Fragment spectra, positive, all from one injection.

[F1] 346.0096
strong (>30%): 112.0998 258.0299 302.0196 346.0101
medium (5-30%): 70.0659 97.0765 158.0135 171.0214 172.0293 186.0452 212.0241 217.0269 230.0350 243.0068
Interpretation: Precursor loses CO2 to 302.0196. Fragments with one fitting formula: 97.0765 C5H9N2+, 70.0659 C4H8N+. Formula: undetermined. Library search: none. RT = 6.0 min

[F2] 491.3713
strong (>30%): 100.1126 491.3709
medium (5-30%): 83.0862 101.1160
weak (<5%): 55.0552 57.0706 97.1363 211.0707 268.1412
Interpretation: Ion formula probably C28H52NaO5+. This ion alone may not settle the call. RT = 6.0 min

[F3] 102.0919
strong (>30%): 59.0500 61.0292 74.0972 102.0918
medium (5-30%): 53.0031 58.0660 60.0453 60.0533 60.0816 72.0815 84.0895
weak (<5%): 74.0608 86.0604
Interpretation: Ion formula probably C5H12NO+. RT = 6.1 min.
Peak assignments: 102.0918: C5H12NO+ (precursor); 74.0972: C4H12N+; 72.0815: C4H10N+; 60.0816: C3H10N+; 60.0453: C2H6NO+; 59.0500: C3H7O+; 58.0660: C3H8N+

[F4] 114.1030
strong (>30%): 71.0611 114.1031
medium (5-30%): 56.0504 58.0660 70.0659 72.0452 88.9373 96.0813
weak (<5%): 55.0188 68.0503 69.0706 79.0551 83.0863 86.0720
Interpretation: Ion C5H12N3+, likely [M+H]+ of C5H11N3; structure open. RT = 6.0 min.
Peak assignments: 114.1031: C5H12N3+ (precursor); 71.0611: C3H7N2+; 70.0659: C4H8N+; 68.0503: C4H6N+; 58.0660: C3H8N+; 56.0504: C3H6N+

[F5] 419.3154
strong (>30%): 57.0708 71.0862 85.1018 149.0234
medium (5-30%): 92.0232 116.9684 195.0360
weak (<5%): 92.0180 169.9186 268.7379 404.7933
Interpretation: Ion C26H43O4+, likely [M+H]+ of C26H42O4; structure open. Likely class: Benzene and substituted derivatives. RT = 6.0 min.
Peak assignments: 149.0234: C8H5O3+; 85.1018: C6H13+; 71.0862: C5H11+; 57.0708: C4H9+
Possible structures for C26H42O4 [M+H]+ (probability): Diisononyl phthalate, CC(C)CCCCCCOC(=O)c1ccccc1C(=O)OCCCCCCC(C)C (0.30); Bis(3,5,5-trimethylhexyl) phthalate, CC(CCOC(=O)c1ccccc1C(=O)OCCC(C)CC(C)(C)C)CC(C)(C)C (0.05); bis(2,4-dimethylheptyl) benzene-1,2-dicarboxylate, CCCC(C)CC(C)COC(=O)c1ccccc1C(=O)OCC(C)CC(C)CCC (0.03); not listed (0.62)

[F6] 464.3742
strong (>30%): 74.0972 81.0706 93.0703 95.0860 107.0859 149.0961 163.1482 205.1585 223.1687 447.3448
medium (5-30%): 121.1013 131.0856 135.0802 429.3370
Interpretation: Ion formula probably C28H50NO4+. RT = 6.0 min.
Peak assignments: 429.3370: C28H45O3+; 205.1585: C14H21O+; 163.1482: C12H19+; 149.0961: C10H13O+; 135.0802: C9H11O+; 131.0856: C10H11+; 121.1013: C9H13+; 107.0859: C8H11+; 95.0860: C7H11+; 93.0703: C7H9+; 81.0706: C6H9+; 74.0972: C4H12N+

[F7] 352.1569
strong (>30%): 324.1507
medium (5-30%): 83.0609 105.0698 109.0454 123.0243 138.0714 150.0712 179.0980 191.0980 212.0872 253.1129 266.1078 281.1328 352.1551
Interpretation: Fragments with one fitting formula: 105.0698 C8H9+, 83.0609 C4H7N2+. Formula: undetermined. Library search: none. RT = 6.0 min

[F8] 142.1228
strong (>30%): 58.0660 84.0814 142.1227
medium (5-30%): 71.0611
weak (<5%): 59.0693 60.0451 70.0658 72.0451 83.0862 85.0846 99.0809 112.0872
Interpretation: Ion C8H16NO+, likely [M+H]+ of C8H15NO; structure open. RT = 6.1 min.
Peak assignments: 142.1227: C8H16NO+ (precursor); 84.0814: C5H10N+; 72.0451: C3H6NO+; 58.0660: C3H8N+

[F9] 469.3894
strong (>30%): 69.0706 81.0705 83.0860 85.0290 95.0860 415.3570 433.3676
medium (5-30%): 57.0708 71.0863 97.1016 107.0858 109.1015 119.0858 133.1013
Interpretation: Ion formula probably C28H53O5+. This scan alone may not settle the call. RT = 6.1 min.
Peak assignments: 133.1013: C10H13+; 119.0858: C9H11+; 109.1015: C8H13+; 107.0858: C8H11+; 97.1016: C7H13+; 95.0860: C7H11+; 85.0290: C4H5O2+; 83.0860: C6H11+; 81.0705: C6H9+; 71.0863: C5H11+; 69.0706: C5H9+; 57.0708: C4H9+

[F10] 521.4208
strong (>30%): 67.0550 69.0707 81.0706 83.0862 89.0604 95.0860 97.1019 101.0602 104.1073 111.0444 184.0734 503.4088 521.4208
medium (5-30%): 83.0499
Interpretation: Fragments with one fitting formula: 111.0444 C6H7O2+, 104.1073 C5H14NO+, 101.0602 C5H9O2+, 97.1019 C7H13+, 95.0860 C7H11+, 89.0604 C4H9O2+, 83.0862 C6H11+, 83.0499 C5H7O+, 81.0706 C6H9+. Formula: undetermined. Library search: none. RT = 5.9 min

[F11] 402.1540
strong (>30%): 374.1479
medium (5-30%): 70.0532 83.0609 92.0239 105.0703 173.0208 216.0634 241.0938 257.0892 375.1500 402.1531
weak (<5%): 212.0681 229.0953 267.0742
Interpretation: Fragments with one fitting formula: 105.0703 C8H9+, 83.0609 C4H7N2+. Formula: undetermined. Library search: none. RT = 6.1 min

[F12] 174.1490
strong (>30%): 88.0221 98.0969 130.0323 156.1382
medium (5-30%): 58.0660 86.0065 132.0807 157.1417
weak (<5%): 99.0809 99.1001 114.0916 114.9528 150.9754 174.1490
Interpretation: Composition C9H20NO2+; not identified further. RT = 6.1 min.
Peak assignments: 174.1490: C9H20NO2+ (precursor); 156.1382: C9H18NO+; 98.0969: C6H12N+; 58.0660: C3H8N+
Possible structures for C9H21NO3 [M+H-H2O]+ (probability): Triisopropanolamine, CC(O)CN(CC(C)O)CC(C)O (0.30); not listed (0.70)

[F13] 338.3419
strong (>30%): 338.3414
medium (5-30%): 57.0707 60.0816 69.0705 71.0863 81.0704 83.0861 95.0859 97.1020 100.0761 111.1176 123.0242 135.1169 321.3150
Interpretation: A weak lead: FA 22:1 amide, C22H43NO, [M+H]+. RT = 5.9 min.
Peak assignments: 338.3414: C22H44NO+ (precursor); 135.1169: C10H15+; 111.1176: C8H15+; 100.0761: C5H10NO+; 97.1020: C7H13+; 95.0859: C7H11+; 83.0861: C6H11+; 81.0704: C6H9+; 71.0863: C5H11+; 69.0705: C5H9+; 60.0816: C3H10N+; 57.0707: C4H9+

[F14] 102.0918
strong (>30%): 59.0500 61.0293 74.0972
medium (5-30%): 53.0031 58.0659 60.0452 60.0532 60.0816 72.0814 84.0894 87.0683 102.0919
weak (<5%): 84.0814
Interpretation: Ion formula probably C5H12NO+. RT = 5.9 min.
Peak assignments: 102.0919: C5H12NO+ (precursor); 84.0814: C5H10N+; 74.0972: C4H12N+; 72.0814: C4H10N+; 60.0816: C3H10N+; 60.0452: C2H6NO+; 59.0500: C3H7O+; 58.0659: C3H8N+

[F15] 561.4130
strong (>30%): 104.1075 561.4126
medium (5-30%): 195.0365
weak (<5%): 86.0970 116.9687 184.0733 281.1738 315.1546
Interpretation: Fragments with one fitting formula: 104.1075 C5H14NO+, 86.0970 C5H12N+. Formula: undetermined. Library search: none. RT = 5.9 min

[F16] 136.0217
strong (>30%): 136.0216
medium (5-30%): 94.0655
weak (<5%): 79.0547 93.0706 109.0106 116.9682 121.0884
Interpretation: Formula: undetermined. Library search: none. RT = 6.1 min

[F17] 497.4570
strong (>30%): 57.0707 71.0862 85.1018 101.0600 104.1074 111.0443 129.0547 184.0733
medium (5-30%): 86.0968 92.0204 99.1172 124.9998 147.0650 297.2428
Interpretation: Fragments with one fitting formula: 129.0547 C6H9O3+, 111.0443 C6H7O2+, 104.1074 C5H14NO+, 101.0600 C5H9O2+, 99.1172 C7H15+, 86.0968 C5H12N+, 85.1018 C6H13+, 71.0862 C5H11+. Formula: undetermined. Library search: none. RT = 5.8 min

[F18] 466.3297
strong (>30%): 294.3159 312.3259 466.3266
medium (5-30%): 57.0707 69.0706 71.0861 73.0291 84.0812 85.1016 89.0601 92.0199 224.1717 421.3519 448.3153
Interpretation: Fragments with one fitting formula: 89.0601 C4H9O2+, 85.1016 C6H13+, 84.0812 C5H10N+, 73.0291 C3H5O2+, 71.0861 C5H11+. Formula: undetermined. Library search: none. RT = 5.8 min

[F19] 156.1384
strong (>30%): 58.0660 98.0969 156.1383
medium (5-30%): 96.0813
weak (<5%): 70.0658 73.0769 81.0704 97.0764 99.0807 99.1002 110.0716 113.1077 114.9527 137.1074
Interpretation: [M+H]+ of C9H17NO; best candidate, uncertain: Triacetonamine, CC1(C)CC(=O)CC(C)(C)N1. RT = 6.0 min.
Peak assignments: 156.1383: C9H18NO+ (precursor); 98.0969: C6H12N+; 96.0813: C6H10N+; 70.0658: C4H8N+; 58.0660: C3H8N+
Possible structures for C9H17NO [M+H]+ (probability): Triacetonamine, CC1(C)CC(=O)CC(C)(C)N1 (0.66); not listed (0.34)

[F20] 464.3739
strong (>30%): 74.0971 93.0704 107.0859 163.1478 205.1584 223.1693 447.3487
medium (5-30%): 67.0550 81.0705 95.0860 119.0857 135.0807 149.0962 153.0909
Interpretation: Ion formula probably C28H50NO4+. RT = 5.8 min.
Peak assignments: 447.3487: C28H47O4+; 223.1693: C14H23O2+; 163.1478: C12H19+; 153.0909: C9H13O2+; 149.0962: C10H13O+; 135.0807: C9H11O+; 119.0857: C9H11+; 107.0859: C8H11+; 95.0860: C7H11+; 93.0704: C7H9+; 81.0705: C6H9+; 74.0971: C4H12N+; 67.0550: C5H7+

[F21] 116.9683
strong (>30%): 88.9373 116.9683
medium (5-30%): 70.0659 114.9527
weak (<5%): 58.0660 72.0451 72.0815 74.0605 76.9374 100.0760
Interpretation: Reads as inorganic or metal-containing ion. RT = 6.1 min

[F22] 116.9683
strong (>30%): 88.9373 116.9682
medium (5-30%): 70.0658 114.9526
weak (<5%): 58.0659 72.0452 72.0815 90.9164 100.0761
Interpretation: Reads as inorganic or metal-containing ion. RT = 5.9 min

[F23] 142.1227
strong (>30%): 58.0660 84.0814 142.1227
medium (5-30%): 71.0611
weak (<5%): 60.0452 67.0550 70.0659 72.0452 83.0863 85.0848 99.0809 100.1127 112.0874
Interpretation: Ion C8H16NO+, likely [M+H]+ of C8H15NO; structure open. RT = 6.0 min.
Peak assignments: 142.1227: C8H16NO+ (precursor); 84.0814: C5H10N+; 58.0660: C3H8N+

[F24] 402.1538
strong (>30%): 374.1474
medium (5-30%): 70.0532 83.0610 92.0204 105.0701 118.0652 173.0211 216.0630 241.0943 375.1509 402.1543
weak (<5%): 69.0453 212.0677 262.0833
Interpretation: Fragments with one fitting formula: 118.0652 C8H8N+, 105.0701 C8H9+, 83.0610 C4H7N2+. Formula: undetermined. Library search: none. RT = 5.9 min

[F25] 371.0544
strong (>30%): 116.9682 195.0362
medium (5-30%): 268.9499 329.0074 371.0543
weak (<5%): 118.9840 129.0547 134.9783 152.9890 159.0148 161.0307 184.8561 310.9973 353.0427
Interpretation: Reads as metal adduct ion. RT = 5.9 min

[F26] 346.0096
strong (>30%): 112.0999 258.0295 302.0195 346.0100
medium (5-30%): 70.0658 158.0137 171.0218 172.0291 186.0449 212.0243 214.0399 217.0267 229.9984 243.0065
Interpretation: Fragments with one fitting formula: 70.0658 C4H8N+. Formula: undetermined. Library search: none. RT = 5.8 min

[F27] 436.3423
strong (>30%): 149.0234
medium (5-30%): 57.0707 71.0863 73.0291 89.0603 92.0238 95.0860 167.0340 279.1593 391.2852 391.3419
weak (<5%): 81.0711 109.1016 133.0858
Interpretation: Ion C26H46NO4+, likely [M+NH4]+ of C26H42O4; structure open. Likely class: Benzene and substituted derivatives. RT = 6.1 min.
Peak assignments: 391.2852: C24H39O4+; 279.1593: C16H23O4+; 167.0340: C8H7O4+; 149.0234: C8H5O3+; 109.1016: C8H13+; 95.0860: C7H11+; 81.0711: C6H9+; 73.0291: C3H5O2+; 71.0863: C5H11+; 57.0707: C4H9+
Possible structures for C26H42O4 [M+NH4]+ (probability): Dinonyl phthalate, CCCCCCCCCOC(=O)c1ccccc1C(=O)OCCCCCCCCC (0.11); Octyl decyl phthalate, CCCCCCCCCCOC(=O)c1ccccc1C(=O)OCCCCCCCC (0.05); 1-O-heptyl 2-O-undecyl benzene-1,2-dicarboxylate, CCCCCCCCCCCOC(=O)c1ccccc1C(=O)OCCCCCCC (0.04); bis(2-ethylheptyl) benzene-1,2-dicarboxylate, CCCCCC(CC)COC(=O)c1ccccc1C(=O)OCC(CC)CCCCC (0.03); not listed (0.77)

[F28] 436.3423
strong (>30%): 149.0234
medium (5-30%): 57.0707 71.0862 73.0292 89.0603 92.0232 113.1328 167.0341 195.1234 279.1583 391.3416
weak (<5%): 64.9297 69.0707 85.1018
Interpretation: Ion C26H46NO4+, likely [M+NH4]+ of C26H42O4; structure open. Likely class: Benzene and substituted derivatives. RT = 5.8 min.
Peak assignments: 167.0341: C8H7O4+; 149.0234: C8H5O3+; 113.1328: C8H17+; 73.0292: C3H5O2+; 71.0862: C5H11+; 57.0707: C4H9+
Possible structures for C26H42O4 [M+NH4]+ (probability): Dinonyl phthalate, CCCCCCCCCOC(=O)c1ccccc1C(=O)OCCCCCCCCC (0.11); Octyl decyl phthalate, CCCCCCCCCCOC(=O)c1ccccc1C(=O)OCCCCCCCC (0.05); 1-O-heptyl 2-O-undecyl benzene-1,2-dicarboxylate, CCCCCCCCCCCOC(=O)c1ccccc1C(=O)OCCCCCCC (0.04); bis(2-ethylheptyl) benzene-1,2-dicarboxylate, CCCCCC(CC)COC(=O)c1ccccc1C(=O)OCC(CC)CCCCC (0.03); not listed (0.77)

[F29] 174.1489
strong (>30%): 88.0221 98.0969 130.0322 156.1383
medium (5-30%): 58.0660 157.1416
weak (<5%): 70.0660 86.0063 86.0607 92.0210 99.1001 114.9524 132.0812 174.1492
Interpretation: Composition C9H20NO2+; not identified further. RT = 6.0 min.
Peak assignments: 174.1492: C9H20NO2+ (precursor); 156.1383: C9H18NO+; 98.0969: C6H12N+; 58.0660: C3H8N+
Possible structures for C9H21NO3 [M+H-H2O]+ (probability): Triisopropanolamine, CC(O)CN(CC(C)O)CC(C)O (0.30); not listed (0.70)

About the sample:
Instrument: Q-Exactive MS
Study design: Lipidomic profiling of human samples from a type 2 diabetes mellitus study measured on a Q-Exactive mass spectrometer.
Run type: pooled QC
Study: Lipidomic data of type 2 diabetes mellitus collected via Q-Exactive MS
